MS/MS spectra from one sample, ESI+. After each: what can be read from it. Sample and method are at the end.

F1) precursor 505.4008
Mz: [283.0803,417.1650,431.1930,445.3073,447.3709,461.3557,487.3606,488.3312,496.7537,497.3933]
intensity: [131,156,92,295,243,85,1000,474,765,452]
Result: Best ion formula, uncertain: C30H53N2O4+. A better scan would help confirm this. RT 23.0 min.

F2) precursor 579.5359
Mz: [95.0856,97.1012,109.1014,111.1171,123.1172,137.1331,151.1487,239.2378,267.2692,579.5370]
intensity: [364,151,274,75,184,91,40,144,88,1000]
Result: Best ion formula, uncertain: C37H71O4+. RT 24.0 min.
Fragment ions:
- 95.0856: C7H11+
- 97.1012: C7H13+
- 109.1014: C8H13+
- 111.1171: C8H15+
- 123.1172: C9H15+
- 137.1331: C10H17+
- 151.1487: C11H19+
- 239.2378: C16H31O+
- 267.2692: C18H35O+
- 579.5370: precursor

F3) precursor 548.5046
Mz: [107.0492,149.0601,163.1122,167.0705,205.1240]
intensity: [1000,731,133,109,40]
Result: [M+NH4]+ of C35H62O3; probably Irganox 1076, CCCCCCCCCCCCCCCCCCOC(=O)CCc1cc(C(C)(C)C)c(O)c(C(C)(C)C)c1 or a near isomer. Likely class: Fatty Acyls. RT 23.2 min.
Chance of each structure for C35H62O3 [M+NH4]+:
- 0.81 Irganox 1076, CCCCCCCCCCCCCCCCCCOC(=O)CCc1cc(C(C)(C)C)c(O)c(C(C)(C)C)c1
- 0.19 none of these
Fragment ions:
- 107.0492: C7H7O+
- 149.0601: C9H9O2+
- 163.1122: C11H15O+
- 167.0705: C9H11O3+

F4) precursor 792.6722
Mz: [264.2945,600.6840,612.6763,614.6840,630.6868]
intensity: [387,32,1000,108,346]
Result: The ion is C48H90NO7+. A better scan would help confirm this. RT 23.3 min.

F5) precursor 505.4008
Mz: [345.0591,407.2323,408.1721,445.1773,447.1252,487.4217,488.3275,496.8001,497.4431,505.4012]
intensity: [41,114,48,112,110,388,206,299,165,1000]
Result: Best ion formula, uncertain: C30H53N2O4+. A better scan would help confirm this. RT 23.6 min.

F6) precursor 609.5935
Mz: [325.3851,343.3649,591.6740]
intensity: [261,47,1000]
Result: The ion is C38H77N2O3+. A better scan would help confirm this. Some main peaks are unassigned, so the spectrum may be mixed. RT 22.1 min.

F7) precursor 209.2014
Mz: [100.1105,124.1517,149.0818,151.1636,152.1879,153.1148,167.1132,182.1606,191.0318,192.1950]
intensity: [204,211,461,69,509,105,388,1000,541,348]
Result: The ion is C13H25N2+. A better scan would help confirm this. RT 23.5 min.

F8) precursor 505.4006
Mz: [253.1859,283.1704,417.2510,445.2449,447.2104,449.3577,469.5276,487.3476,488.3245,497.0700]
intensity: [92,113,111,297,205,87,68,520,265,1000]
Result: Best ion formula, uncertain: C30H53N2O4+. A better scan would help confirm this. Some main peaks are unassigned, so the spectrum may be mixed. RT 22.6 min.

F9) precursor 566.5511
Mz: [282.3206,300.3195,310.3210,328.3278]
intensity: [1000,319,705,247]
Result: Best ion formula, uncertain: C36H72NO3+. Some main peaks are unassigned, so the spectrum may be mixed. RT 23.3 min.

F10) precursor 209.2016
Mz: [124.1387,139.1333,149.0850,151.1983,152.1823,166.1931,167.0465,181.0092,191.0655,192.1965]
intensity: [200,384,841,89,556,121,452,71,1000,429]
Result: The ion is C13H25N2+. A better scan would help confirm this. RT 22.0 min.

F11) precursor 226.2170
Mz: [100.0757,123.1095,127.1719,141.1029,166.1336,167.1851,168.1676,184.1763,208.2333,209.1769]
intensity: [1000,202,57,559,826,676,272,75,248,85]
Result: Fragments with one fitting formula: 100.0757 C5H10NO+. No confident formula. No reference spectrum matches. RT 23.7 min.

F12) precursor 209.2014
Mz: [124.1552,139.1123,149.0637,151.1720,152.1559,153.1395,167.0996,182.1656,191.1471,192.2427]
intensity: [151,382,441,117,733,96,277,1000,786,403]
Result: Best ion formula, uncertain: C13H25N2+. A better scan would help confirm this. RT 23.9 min.

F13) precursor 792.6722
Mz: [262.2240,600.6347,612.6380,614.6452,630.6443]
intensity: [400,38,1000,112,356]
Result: The ion is C48H90NO7+. A better scan would help confirm this. RT 23.5 min.

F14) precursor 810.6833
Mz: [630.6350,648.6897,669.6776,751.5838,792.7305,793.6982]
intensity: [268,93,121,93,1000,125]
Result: Best ion formula, uncertain: C48H92NO8+. Some main peaks are unassigned, so the spectrum may be mixed. RT 23.5 min.

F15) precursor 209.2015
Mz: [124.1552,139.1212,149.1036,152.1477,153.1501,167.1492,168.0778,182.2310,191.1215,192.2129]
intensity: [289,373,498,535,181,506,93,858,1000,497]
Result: Best ion formula, uncertain: C13H25N2+. This spectrum alone may not be enough to confirm it. RT 22.2 min.

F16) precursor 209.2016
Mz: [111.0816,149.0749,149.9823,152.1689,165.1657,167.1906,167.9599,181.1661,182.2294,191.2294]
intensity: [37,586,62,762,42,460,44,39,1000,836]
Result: The ion is C13H25N2+. A better scan would help confirm this. RT 23.6 min.

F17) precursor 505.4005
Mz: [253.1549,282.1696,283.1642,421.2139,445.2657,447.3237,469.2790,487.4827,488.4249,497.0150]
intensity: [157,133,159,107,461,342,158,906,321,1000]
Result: Best ion formula, uncertain: C30H53N2O4+. A better scan would help confirm this. RT 24.4 min.

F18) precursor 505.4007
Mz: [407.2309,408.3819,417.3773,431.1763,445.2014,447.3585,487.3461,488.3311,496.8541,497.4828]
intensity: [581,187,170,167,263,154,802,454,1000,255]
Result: Best ion formula, uncertain: C30H53N2O4+. A better scan would help confirm this. RT 22.8 min.

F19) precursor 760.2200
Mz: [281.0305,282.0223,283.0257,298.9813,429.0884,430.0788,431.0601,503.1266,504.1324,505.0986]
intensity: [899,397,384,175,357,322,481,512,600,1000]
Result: Reads as siloxane background ion. A better scan would help confirm this. RT 22.6 min.

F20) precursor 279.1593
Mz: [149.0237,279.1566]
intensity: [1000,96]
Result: Tentatively Dibutyl phthalate, CCCCOC(=O)c1ccccc1C(=O)OCCCC or a related isomer (C16H22O4, [M+H]+). Likely class: Benzene and substituted derivatives. RT 22.4 min.
Chance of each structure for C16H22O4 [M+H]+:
- 0.36 Dibutyl phthalate, CCCCOC(=O)c1ccccc1C(=O)OCCCC
- 0.05 Octyl hydrogen phthalate, CCCCCCCCOC(=O)c1ccccc1C(=O)O
- 0.05 Diisobutyl phthalate, CC(C)COC(=O)c1ccccc1C(=O)OCC(C)C
- 0.54 none of these
Fragment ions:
- 149.0237: C8H5O3+
- 279.1566: precursor

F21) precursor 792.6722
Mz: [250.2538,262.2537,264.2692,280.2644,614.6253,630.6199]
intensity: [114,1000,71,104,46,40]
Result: A weak lead: HexCer 42:2;O2, C48H91NO8, [M+H-H2O]+. RT 23.5 min.
Fragment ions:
- 250.2538: C17H32N+
- 262.2537: C18H32N+
- 264.2692: C18H34N+
- 280.2644: C18H34NO+
- 614.6253: C42H80NO+

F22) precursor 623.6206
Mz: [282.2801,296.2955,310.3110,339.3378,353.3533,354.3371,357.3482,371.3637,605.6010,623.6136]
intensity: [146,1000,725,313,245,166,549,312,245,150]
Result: Reads as inorganic or metal-containing ion. A better scan would help confirm this. RT 22.7 min.

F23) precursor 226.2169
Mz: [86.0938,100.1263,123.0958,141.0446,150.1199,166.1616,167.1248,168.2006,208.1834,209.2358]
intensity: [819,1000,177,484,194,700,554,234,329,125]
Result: Best ion formula, uncertain: C14H28NO+. A better scan would help confirm this. RT 22.8 min.

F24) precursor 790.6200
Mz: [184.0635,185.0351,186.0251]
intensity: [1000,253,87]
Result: Best ion formula, uncertain: C47H84NO8+. A better scan would help confirm this. Some main peaks are unassigned, so the spectrum may be mixed. RT 21.8 min.

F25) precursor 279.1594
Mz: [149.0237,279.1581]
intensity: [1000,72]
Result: Tentatively Dibutyl phthalate, CCCCOC(=O)c1ccccc1C(=O)OCCCC or a related isomer (C16H22O4, [M+H]+). Likely class: Benzene and substituted derivatives. RT 22.6 min.
Chance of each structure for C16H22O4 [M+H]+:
- 0.52 Dibutyl phthalate, CCCCOC(=O)c1ccccc1C(=O)OCCCC
- 0.04 Octyl hydrogen phthalate, CCCCCCCCOC(=O)c1ccccc1C(=O)O
- 0.04 Diisobutyl phthalate, CC(C)COC(=O)c1ccccc1C(=O)OCC(C)C
- 0.40 none of these
Fragment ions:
- 149.0237: C8H5O3+
- 279.1581: precursor

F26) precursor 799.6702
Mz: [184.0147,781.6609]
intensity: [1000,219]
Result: The ion is C46H92N2O6P+. A better scan would help confirm this. RT 22.5 min.

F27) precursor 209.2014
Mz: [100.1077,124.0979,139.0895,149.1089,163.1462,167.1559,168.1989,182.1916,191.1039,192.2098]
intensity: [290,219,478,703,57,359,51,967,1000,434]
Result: The ion is C13H25N2+. A better scan would help confirm this. RT 22.3 min.

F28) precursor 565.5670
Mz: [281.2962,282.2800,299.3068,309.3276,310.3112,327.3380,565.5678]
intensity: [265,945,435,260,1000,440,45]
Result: [M+H]+ of C36H72N2O2; probably N-[2-(hexadecanoylamino)ethyl]octadecanamide, CCCCCCCCCCCCCCCCCC(=O)NCCNC(=O)CCCCCCCCCCCCCCC or a near isomer. Likely class: Fatty Acyls. RT 22.7 min.
Chance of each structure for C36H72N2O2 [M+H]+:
- 0.73 N-[2-(hexadecanoylamino)ethyl]octadecanamide, CCCCCCCCCCCCCCCCCC(=O)NCCNC(=O)CCCCCCCCCCCCCCC
- 0.27 none of these
Fragment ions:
- 281.2962: C18H37N2+
- 282.2800: C18H36NO+
- 299.3068: C18H39N2O+
- 309.3276: C20H41N2+
- 310.3112: C20H40NO+
- 327.3380: C20H43N2O+
- 565.5678: precursor

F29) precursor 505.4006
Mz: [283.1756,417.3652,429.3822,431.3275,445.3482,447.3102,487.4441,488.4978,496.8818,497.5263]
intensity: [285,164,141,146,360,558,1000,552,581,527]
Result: Best ion formula, uncertain: C30H53N2O4+. A better scan would help confirm this. RT 22.2 min.

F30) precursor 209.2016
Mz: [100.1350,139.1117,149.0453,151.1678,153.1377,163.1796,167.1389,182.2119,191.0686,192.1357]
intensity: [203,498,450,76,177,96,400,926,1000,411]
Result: The ion is C13H25N2+. A better scan would help confirm this. RT 22.6 min.

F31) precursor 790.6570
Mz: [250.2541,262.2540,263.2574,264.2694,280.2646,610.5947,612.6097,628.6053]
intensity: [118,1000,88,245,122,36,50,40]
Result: A weak lead: HexCer 42:3;O2, C48H89NO8, [M+H-H2O]+. RT 22.4 min.
Fragment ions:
- 250.2541: C17H32N+
- 262.2540: C18H32N+
- 264.2694: C18H34N+
- 280.2646: C18H34NO+
- 612.6097: C42H78NO+
- 628.6053: C42H78NO2+

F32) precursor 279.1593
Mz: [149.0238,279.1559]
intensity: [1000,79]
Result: Tentatively Dibutyl phthalate, CCCCOC(=O)c1ccccc1C(=O)OCCCC or a related isomer (C16H22O4, [M+H]+). Likely class: Benzene and substituted derivatives. RT 23.5 min.
Chance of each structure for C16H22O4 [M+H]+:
- 0.52 Dibutyl phthalate, CCCCOC(=O)c1ccccc1C(=O)OCCCC
- 0.06 Diisobutyl phthalate, CC(C)COC(=O)c1ccccc1C(=O)OCC(C)C
- 0.04 Octyl hydrogen phthalate, CCCCCCCCOC(=O)c1ccccc1C(=O)O
- 0.38 none of these
Fragment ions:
- 149.0238: C8H5O3+

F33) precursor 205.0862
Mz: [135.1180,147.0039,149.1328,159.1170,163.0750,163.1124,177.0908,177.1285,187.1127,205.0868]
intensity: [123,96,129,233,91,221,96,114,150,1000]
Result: The ion is C12H13O3+. A better scan would help confirm this. RT 22.9 min.

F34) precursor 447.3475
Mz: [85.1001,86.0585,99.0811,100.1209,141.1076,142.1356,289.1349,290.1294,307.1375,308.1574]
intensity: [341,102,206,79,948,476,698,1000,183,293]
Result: Best ion formula, uncertain: C28H47O4+. Some main peaks are unassigned, so the spectrum may be mixed. RT 22.2 min.

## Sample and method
MS platform: LTQ Velos ETD
Study design: Cerebrospinal fluid from patients with undiagnosed diseases, their relatives and a reference population of people with no known metabolic disease was analysed by lipidomics and metabolomics. Each patient is compared against the reference population to find outlying metabolites and lipids.
Run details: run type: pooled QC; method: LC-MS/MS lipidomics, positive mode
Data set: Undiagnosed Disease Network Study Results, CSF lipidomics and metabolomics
